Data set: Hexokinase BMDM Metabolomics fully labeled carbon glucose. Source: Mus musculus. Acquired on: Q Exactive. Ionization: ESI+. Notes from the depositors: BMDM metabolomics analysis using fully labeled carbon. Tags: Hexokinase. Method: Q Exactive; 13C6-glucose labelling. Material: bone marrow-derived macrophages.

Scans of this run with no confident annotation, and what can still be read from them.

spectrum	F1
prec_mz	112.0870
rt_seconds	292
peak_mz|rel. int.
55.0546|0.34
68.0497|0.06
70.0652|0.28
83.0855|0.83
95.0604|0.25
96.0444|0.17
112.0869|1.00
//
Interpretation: C5H10N3+; most likely C5H9N3 as [M+H]+. No structure assigned.

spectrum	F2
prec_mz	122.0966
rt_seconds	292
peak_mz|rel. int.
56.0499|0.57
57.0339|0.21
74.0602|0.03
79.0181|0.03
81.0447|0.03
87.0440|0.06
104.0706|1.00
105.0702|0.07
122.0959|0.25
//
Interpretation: Composition C8H12N+; not identified further.

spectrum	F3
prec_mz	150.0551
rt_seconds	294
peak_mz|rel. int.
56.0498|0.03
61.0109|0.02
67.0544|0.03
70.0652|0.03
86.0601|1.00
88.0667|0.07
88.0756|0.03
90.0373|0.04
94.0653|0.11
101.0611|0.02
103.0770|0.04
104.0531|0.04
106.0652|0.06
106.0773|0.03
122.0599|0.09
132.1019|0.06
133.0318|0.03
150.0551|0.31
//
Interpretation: Composition C8H8NO2+; not identified further.

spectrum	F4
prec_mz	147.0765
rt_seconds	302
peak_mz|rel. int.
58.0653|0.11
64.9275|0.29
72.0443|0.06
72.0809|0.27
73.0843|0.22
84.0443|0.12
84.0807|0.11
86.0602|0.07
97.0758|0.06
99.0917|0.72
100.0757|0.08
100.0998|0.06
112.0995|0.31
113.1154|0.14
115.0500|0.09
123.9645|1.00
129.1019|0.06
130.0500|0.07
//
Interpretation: C5H11N2O3+; most likely C5H10N2O3 as [M+H]+. No structure assigned.

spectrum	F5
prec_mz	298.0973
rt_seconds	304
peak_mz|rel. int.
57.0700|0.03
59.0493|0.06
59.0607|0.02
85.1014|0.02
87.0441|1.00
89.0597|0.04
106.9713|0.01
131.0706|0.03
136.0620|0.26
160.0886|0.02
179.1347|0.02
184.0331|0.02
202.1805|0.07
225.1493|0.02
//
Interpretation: Tentatively 5'-methylthioadenosine, CSCC1OC(n2cnc3c(N)ncnc32)C(O)C1O or a related isomer (C11H15N5O3S, [M+H]+).
Peak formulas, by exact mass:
- 59.0493 C3H7O+
- 87.0441 C4H7O2+
- 136.0620 C5H6N5+
Structure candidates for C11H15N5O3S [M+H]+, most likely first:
- 5'-methylthioadenosine, CSCC1OC(n2cnc3c(N)ncnc32)C(O)C1O, p=0.38
- something else, p=0.62

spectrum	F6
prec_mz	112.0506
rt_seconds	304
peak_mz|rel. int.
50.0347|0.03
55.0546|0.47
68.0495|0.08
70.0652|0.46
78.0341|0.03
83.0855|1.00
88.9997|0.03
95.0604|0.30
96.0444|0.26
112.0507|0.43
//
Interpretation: C4H6N3O+; most likely C4H5N3O as [M+H]+. No structure assigned. Some main peaks are unassigned, so the spectrum may be mixed.

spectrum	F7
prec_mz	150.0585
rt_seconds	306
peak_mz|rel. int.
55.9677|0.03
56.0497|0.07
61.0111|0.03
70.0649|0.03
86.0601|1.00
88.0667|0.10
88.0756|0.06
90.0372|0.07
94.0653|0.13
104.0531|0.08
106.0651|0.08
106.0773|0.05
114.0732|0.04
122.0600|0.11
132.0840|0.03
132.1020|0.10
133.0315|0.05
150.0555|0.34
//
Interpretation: Ion formula probably C5H12NO2S+.
Peak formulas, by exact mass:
- 56.0497 C3H6N+ (loss of C2H6O2S)
- 86.0601 C4H8NO+ (loss of CH4OS)
- 88.0756 C4H10NO+ (loss of CH2OS)
- 90.0372 C3H8NS+ (loss of C2H4O2)
- 104.0531 C4H10NS+ (loss of CH2O2)
- 133.0315 C5H9O2S+ (loss of NH3)
Structure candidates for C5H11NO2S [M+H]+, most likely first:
- Methionine, CSCCC(N)C(=O)O, p=0.46
- something else, p=0.54

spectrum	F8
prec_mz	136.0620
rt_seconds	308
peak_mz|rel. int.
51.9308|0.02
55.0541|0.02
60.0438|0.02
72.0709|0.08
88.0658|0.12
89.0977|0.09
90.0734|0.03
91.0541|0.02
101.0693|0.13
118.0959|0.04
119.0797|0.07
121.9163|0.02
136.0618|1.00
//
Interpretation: Ion formula probably C5H6N5+. May be an in-source fragment.
